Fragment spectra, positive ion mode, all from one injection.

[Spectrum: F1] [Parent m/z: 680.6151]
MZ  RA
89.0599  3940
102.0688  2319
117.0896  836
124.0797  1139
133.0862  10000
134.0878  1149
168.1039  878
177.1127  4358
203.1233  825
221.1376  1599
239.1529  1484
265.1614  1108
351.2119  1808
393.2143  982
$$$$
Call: Low-mass fragments fit 89.0599 C4H9O2+. Observed at 4.4 min.

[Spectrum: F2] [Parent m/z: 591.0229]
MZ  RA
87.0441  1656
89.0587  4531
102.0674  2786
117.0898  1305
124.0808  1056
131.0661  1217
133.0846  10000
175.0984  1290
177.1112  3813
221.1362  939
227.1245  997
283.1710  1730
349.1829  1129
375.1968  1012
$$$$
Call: Low-mass fragments fit 89.0587 C4H9O2+, 87.0441 C4H7O2+. Observed at 4.4 min.

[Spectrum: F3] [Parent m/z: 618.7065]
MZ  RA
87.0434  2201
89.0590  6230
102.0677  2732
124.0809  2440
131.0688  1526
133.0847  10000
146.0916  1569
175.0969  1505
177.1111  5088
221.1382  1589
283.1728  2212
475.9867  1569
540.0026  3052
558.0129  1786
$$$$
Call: Low-mass fragments fit 146.0916 C5H12N3O2+, 89.0590 C4H9O2+, 87.0434 C4H7O2+. Observed at 4.4 min.

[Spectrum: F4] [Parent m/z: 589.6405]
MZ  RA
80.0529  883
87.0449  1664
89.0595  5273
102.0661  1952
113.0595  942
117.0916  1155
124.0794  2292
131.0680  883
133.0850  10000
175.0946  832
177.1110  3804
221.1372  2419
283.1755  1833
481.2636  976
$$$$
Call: Low-mass fragments fit 117.0916 C6H13O2+, 89.0595 C4H9O2+, 87.0449 C4H7O2+. Observed at 4.5 min.

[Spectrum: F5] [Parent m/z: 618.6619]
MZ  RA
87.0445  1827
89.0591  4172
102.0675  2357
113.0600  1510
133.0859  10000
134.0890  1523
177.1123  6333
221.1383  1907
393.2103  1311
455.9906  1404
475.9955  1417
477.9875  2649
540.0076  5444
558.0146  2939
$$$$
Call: Low-mass fragments fit 113.0600 C6H9O2+, 89.0591 C4H9O2+, 87.0445 C4H7O2+. Observed at 4.5 min.

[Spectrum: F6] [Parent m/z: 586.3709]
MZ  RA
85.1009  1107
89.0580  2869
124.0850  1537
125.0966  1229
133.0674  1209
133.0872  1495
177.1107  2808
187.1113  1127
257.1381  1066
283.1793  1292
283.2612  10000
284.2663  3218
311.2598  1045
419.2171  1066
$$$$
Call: Low-mass fragments fit 125.0966 C8H13O+, 85.1009 C6H13+. Observed at 6.6 min.

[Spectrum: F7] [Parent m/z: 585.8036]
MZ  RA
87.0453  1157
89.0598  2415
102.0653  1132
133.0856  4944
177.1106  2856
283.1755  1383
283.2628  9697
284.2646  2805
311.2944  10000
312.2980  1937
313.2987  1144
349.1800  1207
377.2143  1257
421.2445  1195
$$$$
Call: Low-mass fragments fit 102.0653 C3H8N3O+, 89.0598 C4H9O2+. Observed at 7.1 min.

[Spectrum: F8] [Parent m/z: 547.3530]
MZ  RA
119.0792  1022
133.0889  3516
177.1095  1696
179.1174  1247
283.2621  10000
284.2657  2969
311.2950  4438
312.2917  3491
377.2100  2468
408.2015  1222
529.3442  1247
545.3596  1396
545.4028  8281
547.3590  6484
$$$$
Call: Losses from the precursor: H2O to 529.3442. Observed at 7.1 min.

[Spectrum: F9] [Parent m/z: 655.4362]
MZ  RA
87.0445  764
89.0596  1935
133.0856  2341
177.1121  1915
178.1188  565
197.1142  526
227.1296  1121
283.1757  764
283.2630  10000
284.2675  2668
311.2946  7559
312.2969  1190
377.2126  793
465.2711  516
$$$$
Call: Low-mass fragments fit 89.0596 C4H9O2+, 87.0445 C4H7O2+. Observed at 7.2 min.

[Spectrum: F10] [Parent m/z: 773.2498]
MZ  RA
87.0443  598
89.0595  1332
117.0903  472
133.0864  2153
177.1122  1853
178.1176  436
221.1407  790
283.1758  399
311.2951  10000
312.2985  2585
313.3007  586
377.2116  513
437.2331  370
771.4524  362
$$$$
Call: Low-mass fragments fit 89.0595 C4H9O2+, 87.0443 C4H7O2+. Observed at 7.2 min.

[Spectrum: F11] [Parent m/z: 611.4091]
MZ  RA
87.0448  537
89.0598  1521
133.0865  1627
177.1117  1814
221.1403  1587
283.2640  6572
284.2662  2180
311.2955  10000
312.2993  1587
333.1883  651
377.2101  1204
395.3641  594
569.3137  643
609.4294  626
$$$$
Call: Low-mass fragments fit 89.0598 C4H9O2+, 87.0448 C4H7O2+. Observed at 7.2 min.

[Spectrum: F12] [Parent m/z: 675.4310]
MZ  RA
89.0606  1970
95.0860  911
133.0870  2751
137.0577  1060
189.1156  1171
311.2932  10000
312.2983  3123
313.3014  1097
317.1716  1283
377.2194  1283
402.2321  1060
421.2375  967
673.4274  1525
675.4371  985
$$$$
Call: Low-mass fragments fit 95.0860 C7H11+, 89.0606 C4H9O2+. Observed at 7.4 min.

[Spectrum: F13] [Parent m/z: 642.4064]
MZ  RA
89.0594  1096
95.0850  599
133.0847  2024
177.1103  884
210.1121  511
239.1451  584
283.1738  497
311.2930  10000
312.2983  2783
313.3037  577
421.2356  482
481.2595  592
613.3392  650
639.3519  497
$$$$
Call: Low-mass fragments fit 95.0850 C7H11+, 89.0594 C4H9O2+. Observed at 7.4 min.

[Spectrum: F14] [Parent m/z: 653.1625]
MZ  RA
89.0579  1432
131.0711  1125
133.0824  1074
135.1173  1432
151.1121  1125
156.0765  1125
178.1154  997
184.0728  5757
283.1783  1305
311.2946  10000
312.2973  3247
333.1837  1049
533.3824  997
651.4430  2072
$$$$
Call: Low-mass fragments fit 156.0765 C6H10N3O2+, 151.1121 C10H15O+, 135.1173 C10H15+, 131.0711 C6H11O3+. Observed at 7.4 min.

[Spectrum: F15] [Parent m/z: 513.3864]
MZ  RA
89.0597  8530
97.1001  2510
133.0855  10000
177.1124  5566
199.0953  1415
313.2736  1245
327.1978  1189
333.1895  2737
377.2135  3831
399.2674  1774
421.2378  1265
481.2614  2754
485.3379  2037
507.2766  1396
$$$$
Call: Low-mass fragments fit 89.0597 C4H9O2+. Observed at 7.6 min.

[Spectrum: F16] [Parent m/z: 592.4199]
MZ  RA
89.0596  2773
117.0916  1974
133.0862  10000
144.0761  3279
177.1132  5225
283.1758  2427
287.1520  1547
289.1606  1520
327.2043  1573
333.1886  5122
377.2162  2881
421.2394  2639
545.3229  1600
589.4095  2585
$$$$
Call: Low-mass fragments fit 144.0761 C5H10N3O2+, 117.0916 C6H13O2+, 89.0596 C4H9O2+. Observed at 7.9 min.

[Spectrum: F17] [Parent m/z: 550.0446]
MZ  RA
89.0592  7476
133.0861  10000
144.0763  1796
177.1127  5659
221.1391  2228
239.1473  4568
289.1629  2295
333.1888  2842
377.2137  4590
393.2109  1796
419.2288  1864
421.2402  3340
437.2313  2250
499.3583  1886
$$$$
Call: Low-mass fragments fit 144.0763 C5H10N3O2+, 89.0592 C4H9O2+. Observed at 8.0 min.

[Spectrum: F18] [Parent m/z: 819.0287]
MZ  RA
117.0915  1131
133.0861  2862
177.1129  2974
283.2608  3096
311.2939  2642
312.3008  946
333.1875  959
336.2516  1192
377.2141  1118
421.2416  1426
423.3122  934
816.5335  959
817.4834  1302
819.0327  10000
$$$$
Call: Low-mass fragments fit 117.0915 C6H13O2+. Observed at 8.0 min.

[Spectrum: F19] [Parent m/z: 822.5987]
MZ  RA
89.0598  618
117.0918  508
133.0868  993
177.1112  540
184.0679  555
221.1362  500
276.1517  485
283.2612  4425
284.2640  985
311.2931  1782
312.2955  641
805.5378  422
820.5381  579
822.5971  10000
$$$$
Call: Low-mass fragments fit 117.0918 C6H13O2+, 89.0598 C4H9O2+. Observed at 8.3 min.

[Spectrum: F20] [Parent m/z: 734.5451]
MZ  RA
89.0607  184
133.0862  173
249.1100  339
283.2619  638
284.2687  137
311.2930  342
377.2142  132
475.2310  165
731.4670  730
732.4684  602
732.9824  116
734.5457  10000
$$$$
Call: Low-mass fragments fit 89.0607 C4H9O2+. Observed at 8.4 min.

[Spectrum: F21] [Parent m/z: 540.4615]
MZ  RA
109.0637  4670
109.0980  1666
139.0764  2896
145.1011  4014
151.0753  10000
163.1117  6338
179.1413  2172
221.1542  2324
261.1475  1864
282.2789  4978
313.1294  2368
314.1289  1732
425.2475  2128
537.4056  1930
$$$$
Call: Best ion formula, uncertain: C32H62NO5+. This ion alone may not settle the call. Confidence 0.89. Observed at 8.8 min.
Fragment ions: 282.2789: C18H36NO+; 261.1475: C16H21O3+; 221.1542: C14H21O2+; 163.1117: C11H15O+; 151.0753: C9H11O2+; 145.1011: C11H13+; 139.0764: C8H11O2+

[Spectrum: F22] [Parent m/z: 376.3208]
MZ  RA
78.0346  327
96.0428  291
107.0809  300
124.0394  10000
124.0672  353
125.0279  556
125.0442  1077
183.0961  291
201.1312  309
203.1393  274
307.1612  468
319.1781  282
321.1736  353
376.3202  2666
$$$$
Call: Best ion formula, uncertain: C24H42NO2+. A better scan would help confirm this. Confidence 0.73. Observed at 9.4 min.
Chance of each structure for C24H41NO2 [M+H]+: octadecyl pyridine-4-carboxylate, CCCCCCCCCCCCCCCCCCOC(=O)c1ccncc1: 0.06; 16-methylheptadecyl pyridine-4-carboxylate, CC(C)CCCCCCCCCCCCCCCOC(=O)c1ccncc1: 0.03; 6,10,14-trimethylpentadecan-2-yl pyridine-3-carboxylate, CC(C)CCCC(C)CCCC(C)CCCC(C)OC(=O)c1cccnc1: 0.03; something else: 0.88
Fragment ions: 376.3202: precursor; 124.0394: C6H6NO2+

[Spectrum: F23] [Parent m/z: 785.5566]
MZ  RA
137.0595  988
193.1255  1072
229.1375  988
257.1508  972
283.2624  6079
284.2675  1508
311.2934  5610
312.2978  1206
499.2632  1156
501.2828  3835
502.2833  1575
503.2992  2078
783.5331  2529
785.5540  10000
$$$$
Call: Unassigned. Observed at 9.5 min.

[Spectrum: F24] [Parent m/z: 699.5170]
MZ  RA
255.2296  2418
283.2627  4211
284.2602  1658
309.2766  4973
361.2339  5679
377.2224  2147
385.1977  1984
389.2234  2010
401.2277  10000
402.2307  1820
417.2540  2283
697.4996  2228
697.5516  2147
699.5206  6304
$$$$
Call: No annotation. Observed at 9.6 min.

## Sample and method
Organism or sample type: Homo sapiens
Mass spectrometer: maXis
Clinical group: transplant recipients, chronic illness
Method: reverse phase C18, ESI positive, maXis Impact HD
Side: Left
Extract: methanol 100%
Material: face skin swab
Time: clinic visit
Treatment: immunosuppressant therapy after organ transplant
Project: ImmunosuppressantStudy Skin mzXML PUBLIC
